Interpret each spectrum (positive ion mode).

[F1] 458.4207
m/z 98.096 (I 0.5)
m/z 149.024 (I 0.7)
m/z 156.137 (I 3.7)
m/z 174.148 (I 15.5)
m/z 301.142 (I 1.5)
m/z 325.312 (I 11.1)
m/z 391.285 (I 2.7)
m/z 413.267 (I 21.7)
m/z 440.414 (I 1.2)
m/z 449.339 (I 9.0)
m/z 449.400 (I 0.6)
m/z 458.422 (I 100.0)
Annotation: Ion formula probably C27H56NO4+. Observed at 5.0 min.

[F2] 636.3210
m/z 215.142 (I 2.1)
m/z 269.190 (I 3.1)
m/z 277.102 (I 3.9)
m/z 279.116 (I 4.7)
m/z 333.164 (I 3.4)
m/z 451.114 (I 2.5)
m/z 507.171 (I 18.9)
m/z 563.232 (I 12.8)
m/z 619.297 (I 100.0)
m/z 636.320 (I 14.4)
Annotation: Neutral losses: NH3 to 619.297. Tentative formulas, best first: C33H50NO9S+ 0.47. Observed at 4.5 min.

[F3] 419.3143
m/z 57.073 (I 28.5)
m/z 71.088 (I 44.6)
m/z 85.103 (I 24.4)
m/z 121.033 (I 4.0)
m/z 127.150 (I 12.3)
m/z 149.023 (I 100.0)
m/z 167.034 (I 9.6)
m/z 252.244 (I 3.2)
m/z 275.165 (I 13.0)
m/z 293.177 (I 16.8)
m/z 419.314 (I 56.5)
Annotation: Ion formula C26H43O4+; adduct and structure open. This scan alone may not settle the call. Observed at 4.6 min.

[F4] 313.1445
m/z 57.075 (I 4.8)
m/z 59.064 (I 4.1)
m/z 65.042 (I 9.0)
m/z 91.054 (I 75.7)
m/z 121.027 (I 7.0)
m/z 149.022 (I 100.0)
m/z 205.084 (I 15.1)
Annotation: Ion formula probably C19H21O4+. This scan alone may not settle the call. Observed at 5.1 min.

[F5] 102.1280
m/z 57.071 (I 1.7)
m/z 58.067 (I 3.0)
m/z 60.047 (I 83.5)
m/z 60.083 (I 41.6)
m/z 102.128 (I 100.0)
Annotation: Ion formula probably C6H16N+. Observed at 4.9 min.

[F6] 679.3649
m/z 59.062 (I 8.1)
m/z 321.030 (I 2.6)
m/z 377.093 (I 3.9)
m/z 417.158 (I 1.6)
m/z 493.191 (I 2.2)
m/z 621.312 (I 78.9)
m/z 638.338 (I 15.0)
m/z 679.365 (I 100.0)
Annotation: Tentative formulas, best first: C31H55N2O14+ 0.22. Observed at 4.5 min.

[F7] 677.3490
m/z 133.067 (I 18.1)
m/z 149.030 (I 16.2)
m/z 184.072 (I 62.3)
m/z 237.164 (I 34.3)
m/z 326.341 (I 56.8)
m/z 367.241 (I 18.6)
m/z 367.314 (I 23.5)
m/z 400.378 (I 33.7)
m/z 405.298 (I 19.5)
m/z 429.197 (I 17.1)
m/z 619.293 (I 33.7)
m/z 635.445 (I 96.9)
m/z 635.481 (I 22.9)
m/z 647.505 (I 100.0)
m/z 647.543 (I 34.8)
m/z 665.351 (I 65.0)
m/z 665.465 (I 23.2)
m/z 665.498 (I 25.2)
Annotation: Unknown. Observed at 4.3 min.

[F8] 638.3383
m/z 215.142 (I 8.4) C15H19O+
m/z 223.051 (I 10.2)
m/z 271.204 (I 16.4) C19H27O+
m/z 279.113 (I 15.1)
m/z 335.176 (I 25.6)
m/z 397.060 (I 7.6) C17H19O7P2+
m/z 433.154 (I 6.6) C19H31O7P2+
m/z 453.121 (I 20.5) C21H27O7P2+
m/z 509.184 (I 58.9) C25H35O7P2+
m/z 565.246 (I 74.5) C29H43O7P2+
m/z 619.336 (I 7.8)
m/z 621.309 (I 100.0) C33H51O7P2+
m/z 622.373 (I 19.0)
m/z 622.745 (I 11.4)
m/z 623.128 (I 13.6)
m/z 623.319 (I 6.1)
m/z 623.527 (I 10.8)
m/z 638.336 (I 9.5) precursor
Annotation: Ion formula probably C33H54NO7P2+. Estimated probability 0.59. Observed at 4.7 min.
Possible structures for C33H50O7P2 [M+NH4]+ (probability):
- CC(C)(C)c1ccc(OP2OCC3(CO2)COP(=O)(Oc2ccc(C(C)(C)C)cc2C(C)(C)C)OC3)c(C(C)(C)C)c1, p=39%
- something else, p=61%

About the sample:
Sample origin: Mus musculus
Time: 1 year old
Genotype: Abca1/Abcg1 double knockout, cone specific
Material: retinal tissue
Data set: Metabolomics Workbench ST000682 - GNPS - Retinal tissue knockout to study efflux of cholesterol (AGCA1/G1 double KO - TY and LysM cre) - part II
